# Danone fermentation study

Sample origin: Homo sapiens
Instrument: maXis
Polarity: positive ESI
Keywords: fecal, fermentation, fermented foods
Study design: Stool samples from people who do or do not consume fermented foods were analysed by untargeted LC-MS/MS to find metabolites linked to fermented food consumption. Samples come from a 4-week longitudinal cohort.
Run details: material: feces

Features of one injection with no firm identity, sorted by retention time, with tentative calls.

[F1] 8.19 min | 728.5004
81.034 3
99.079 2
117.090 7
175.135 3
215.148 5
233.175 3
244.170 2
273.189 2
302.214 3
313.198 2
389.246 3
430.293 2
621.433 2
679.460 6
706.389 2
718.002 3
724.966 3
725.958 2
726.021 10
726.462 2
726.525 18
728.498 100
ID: Fragments with one fitting formula: 81.034 C5H5O+. No formula scored well. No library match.

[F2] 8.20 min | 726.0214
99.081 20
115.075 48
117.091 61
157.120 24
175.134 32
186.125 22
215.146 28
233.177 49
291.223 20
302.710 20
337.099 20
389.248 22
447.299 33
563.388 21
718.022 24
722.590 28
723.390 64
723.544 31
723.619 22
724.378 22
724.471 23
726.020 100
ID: Fragments with one fitting formula: 99.081 C6H11O+. No formula scored well. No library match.

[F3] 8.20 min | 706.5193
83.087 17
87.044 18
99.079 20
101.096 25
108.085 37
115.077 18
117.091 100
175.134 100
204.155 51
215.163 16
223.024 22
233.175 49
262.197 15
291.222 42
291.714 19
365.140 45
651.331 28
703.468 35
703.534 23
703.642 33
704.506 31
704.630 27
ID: Fragments with one fitting formula: 117.091 C6H13O2+, 87.044 C4H7O2+. No formula scored well. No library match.

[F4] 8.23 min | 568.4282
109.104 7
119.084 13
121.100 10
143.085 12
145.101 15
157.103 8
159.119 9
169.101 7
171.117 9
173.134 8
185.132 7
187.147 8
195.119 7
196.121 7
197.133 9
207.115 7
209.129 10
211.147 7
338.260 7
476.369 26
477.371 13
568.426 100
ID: Fragments with one fitting formula: 171.117 C13H15+, 169.101 C13H13+, 145.101 C11H13+. No formula scored well. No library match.

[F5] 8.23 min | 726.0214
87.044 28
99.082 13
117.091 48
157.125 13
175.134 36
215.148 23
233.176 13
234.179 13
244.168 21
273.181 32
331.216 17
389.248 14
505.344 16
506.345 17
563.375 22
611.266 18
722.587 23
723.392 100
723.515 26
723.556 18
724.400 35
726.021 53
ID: Fragments with one fitting formula: 117.091 C6H13O2+, 87.044 C4H7O2+. No formula scored well. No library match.

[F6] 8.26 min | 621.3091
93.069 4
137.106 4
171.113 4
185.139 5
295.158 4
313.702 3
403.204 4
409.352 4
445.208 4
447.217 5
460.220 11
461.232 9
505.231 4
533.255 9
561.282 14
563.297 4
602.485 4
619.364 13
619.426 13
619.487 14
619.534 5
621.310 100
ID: Tentative composition C37H41N4O5+. A better scan would help confirm this.

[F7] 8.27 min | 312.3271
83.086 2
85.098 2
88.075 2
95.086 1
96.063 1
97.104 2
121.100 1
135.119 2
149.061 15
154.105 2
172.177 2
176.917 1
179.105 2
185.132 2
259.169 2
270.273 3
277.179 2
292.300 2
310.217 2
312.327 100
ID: Tentative composition C20H42NO+. A better scan would help confirm this.

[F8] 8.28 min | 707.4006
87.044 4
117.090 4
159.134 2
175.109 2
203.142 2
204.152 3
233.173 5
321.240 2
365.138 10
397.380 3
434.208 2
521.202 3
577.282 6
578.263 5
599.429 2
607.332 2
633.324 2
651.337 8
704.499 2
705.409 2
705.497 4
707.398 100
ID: Mass differences fit C4H8 to 651.337. Fragments with one fitting formula: 87.044 C4H7O2+. No formula scored well. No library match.

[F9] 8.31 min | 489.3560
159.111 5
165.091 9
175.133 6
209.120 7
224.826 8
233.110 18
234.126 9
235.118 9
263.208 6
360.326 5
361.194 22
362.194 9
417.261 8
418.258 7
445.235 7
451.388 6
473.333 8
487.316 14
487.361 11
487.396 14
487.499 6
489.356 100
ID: Tentative composition C30H49O5+. A better scan would help confirm this.

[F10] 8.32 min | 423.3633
95.084 14
109.101 10 C8H13+
121.101 25 C9H13+
123.118 21 C9H15+
133.101 12 C10H13+
147.116 19
159.117 14 C12H15+
161.134 18
163.112 8 C11H15O+
177.167 13
189.164 9 C14H21+
191.178 9
201.164 11 C15H21+
205.192 11
217.164 8
217.196 20 C16H25+
219.174 33 C15H23O+
241.200 11
327.269 67 C23H35O+
328.270 13
339.263 10
423.363 100 C30H47O+ precursor
ID: Ion C30H47O+, likely [M+H]+ of C30H46O; structure open. (p = 0.81)

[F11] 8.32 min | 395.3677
81.069 9
83.087 3
95.084 5
97.100 4
107.085 4 C8H11+
109.101 5 C8H13+
117.070 3 C9H9+
131.085 4 C10H11+
133.101 6 C10H13+
139.147 3
145.101 19 C11H13+
147.117 9 C11H15+
157.103 4
159.118 15 C12H15+
161.135 4
173.132 4 C13H17+
199.149 4 C15H19+
241.195 4 C18H25+
255.209 5
275.271 5
393.295 4
395.368 100 C29H47+ precursor
ID: Tentative composition C29H47+. Likely class: Steroids and steroid derivatives. (p = 0.88).
Candidates, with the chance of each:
- Ikshusterol, CCC(CCC(C)C1CCC2C3C(O)C=C4CC(O)CCC4(C)C3CCC12C)C(C)C as [M+H-2H2O]+ 19%
- Stigmast-4-ene-3,6-diol, CCC(CCC(C)C1CCC2C3CC(O)C4=CC(O)CCC4(C)C3CCC12C)C(C)C as [M+H-2H2O]+ 4%
- CCC(CCC(C)C1CCC2C3C=CC4=CC=CCC4(C)C3CCC12C)C(C)C as [M+H]+ 4%
- other 73%

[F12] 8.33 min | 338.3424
81.069 2
83.085 4 C6H11+
95.086 1 C7H11+
97.101 5 C7H13+
100.077 1 C5H10NO+
109.100 2
111.118 4 C8H15+
114.092 2 C6H12NO+
121.102 2 C9H13+
125.132 2 C9H17+
128.108 3 C7H14NO+
135.116 2
142.124 2
149.134 2
212.199 2
226.218 3
240.233 2 C15H30NO+
303.305 7 C22H39+
304.312 2
321.315 13 C22H41O+
322.320 3
338.342 100 C22H44NO+ precursor
ID: A weak lead: FA 22:1 amide, C22H43NO, [M+H]+. (p = 0.51)

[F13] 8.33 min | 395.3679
81.069 9 C6H9+
85.101 4 C6H13+
95.086 4 C7H11+
97.102 4 C7H13+
105.070 4 C8H9+
109.101 5 C8H13+
111.118 4 C8H15+
117.070 4 C9H9+
121.101 3 C9H13+
131.086 4 C10H11+
133.101 11 C10H13+
145.102 19 C11H13+
147.117 9 C11H15+
157.101 5 C12H13+
159.117 17 C12H15+
161.131 4
173.133 5 C13H17+
199.148 4 C15H19+
213.165 3 C16H21+
247.242 3 C18H31+
255.215 3
395.368 100 C29H47+ precursor
ID: Tentative composition C29H47+. Likely class: Steroids and steroid derivatives. (p = 0.88).
Candidates, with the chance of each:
- Ikshusterol, CCC(CCC(C)C1CCC2C3C(O)C=C4CC(O)CCC4(C)C3CCC12C)C(C)C as [M+H-2H2O]+ 19%
- Stigmast-4-ene-3,6-diol, CCC(CCC(C)C1CCC2C3CC(O)C4=CC(O)CCC4(C)C3CCC12C)C(C)C as [M+H-2H2O]+ 4%
- CCC(CCC(C)C1CCC2C3C=CC4=CC=CCC4(C)C3CCC12C)C(C)C as [M+H]+ 4%
- other 73%

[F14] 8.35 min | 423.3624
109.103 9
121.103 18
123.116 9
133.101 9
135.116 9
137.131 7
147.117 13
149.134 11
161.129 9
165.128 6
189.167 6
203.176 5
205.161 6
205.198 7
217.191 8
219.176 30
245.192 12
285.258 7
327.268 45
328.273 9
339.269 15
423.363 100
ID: Ion C30H47O+, likely [M+H]+ of C30H46O; structure open.

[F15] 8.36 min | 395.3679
81.069 7 C6H9+
85.101 2 C6H13+
95.085 3 C7H11+
105.070 2 C8H9+
107.085 3 C8H11+
111.117 3 C8H15+
123.116 2
131.085 3 C10H11+
133.101 8 C10H13+
145.101 14 C11H13+
147.117 7 C11H15+
157.101 3 C12H13+
159.117 14 C12H15+
161.131 3
173.133 4 C13H17+
199.148 2 C15H19+
201.165 2 C15H21+
241.194 2 C18H25+
255.209 3
275.271 3
289.289 2 C21H37+
395.367 100 C29H47+ precursor
ID: Tentative composition C29H47+. (p = 0.88).
Candidates, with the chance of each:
- Ikshusterol, CCC(CCC(C)C1CCC2C3C(O)C=C4CC(O)CCC4(C)C3CCC12C)C(C)C as [M+H-2H2O]+ 19%
- Stigmast-4-ene-3,6-diol, CCC(CCC(C)C1CCC2C3CC(O)C4=CC(O)CCC4(C)C3CCC12C)C(C)C as [M+H-2H2O]+ 4%
- CCC(CCC(C)C1CCC2C3C=CC4=CC=CCC4(C)C3CCC12C)C(C)C as [M+H]+ 4%
- other 73%

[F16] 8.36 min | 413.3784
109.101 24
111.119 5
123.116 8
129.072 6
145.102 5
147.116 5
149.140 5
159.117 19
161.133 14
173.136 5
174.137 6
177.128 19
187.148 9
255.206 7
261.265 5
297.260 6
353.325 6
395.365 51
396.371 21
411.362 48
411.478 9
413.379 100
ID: Ion formula C29H49O+; adduct and structure open.

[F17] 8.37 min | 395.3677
81.070 8 C6H9+
85.102 3 C6H13+
95.086 3 C7H11+
97.101 2 C7H13+
109.101 3 C8H13+
111.117 3 C8H15+
125.134 2
131.085 3 C10H11+
133.102 11 C10H13+
145.102 15 C11H13+
147.117 8 C11H15+
157.100 4
159.117 11 C12H15+
161.132 3 C12H17+
173.135 5
199.149 4 C15H19+
213.166 3
241.194 3 C18H25+
255.212 3 C19H27+
275.275 5 C20H35+
289.289 2 C21H37+
395.367 100 C29H47+ precursor
ID: Tentative composition C29H47+. Likely class: Steroids and steroid derivatives. (p = 0.88).
Candidates, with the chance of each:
- Ikshusterol, CCC(CCC(C)C1CCC2C3C(O)C=C4CC(O)CCC4(C)C3CCC12C)C(C)C as [M+H-2H2O]+ 19%
- Stigmast-4-ene-3,6-diol, CCC(CCC(C)C1CCC2C3CC(O)C4=CC(O)CCC4(C)C3CCC12C)C(C)C as [M+H-2H2O]+ 4%
- CCC(CCC(C)C1CCC2C3C=CC4=CC=CCC4(C)C3CCC12C)C(C)C as [M+H]+ 4%
- other 73%

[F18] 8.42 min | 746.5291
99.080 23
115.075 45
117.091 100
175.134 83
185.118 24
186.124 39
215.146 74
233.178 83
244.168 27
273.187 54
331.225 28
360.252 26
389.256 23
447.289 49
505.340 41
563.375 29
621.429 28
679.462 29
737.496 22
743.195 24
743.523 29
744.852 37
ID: No formula scored well. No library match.

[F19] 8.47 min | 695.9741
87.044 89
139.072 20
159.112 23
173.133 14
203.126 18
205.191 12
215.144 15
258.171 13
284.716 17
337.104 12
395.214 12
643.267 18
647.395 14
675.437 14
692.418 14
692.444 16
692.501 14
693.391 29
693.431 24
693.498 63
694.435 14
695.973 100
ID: Fragments with one fitting formula: 173.133 C13H17+, 87.044 C4H7O2+. No formula scored well. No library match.

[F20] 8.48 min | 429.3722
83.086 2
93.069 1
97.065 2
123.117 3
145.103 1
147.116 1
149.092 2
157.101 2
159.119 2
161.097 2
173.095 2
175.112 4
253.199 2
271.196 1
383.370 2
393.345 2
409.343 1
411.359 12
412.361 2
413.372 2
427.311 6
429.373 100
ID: Tentative composition C29H49O2+.

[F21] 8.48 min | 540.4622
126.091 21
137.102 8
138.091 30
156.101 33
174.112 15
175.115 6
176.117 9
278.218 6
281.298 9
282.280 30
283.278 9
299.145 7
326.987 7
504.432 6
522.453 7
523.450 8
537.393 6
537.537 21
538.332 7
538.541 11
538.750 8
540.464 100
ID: A weak lead: Cer 32:2;O4, C32H61NO5, [M+H]+.

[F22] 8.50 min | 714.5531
203.128 9 C10H19O4+
250.253 9 C17H32N+
262.252 100 C18H32N+
263.259 9
264.269 22 C18H34N+
280.263 22 C18H34NO+
413.294 12
516.477 16 C34H62NO2+
517.477 10 C38H61+
534.485 45
535.486 11
536.492 7
552.500 7 C34H66NO4+
696.540 56 C40H74NO8+
696.594 7
697.547 17 C40H75NO8+•
698.547 12
711.408 7
711.465 8
711.524 16
712.489 12
712.536 11
ID: A weak lead: HexCer 34:2;O3, C40H75NO9, [M+H]+. (p = 0.57)
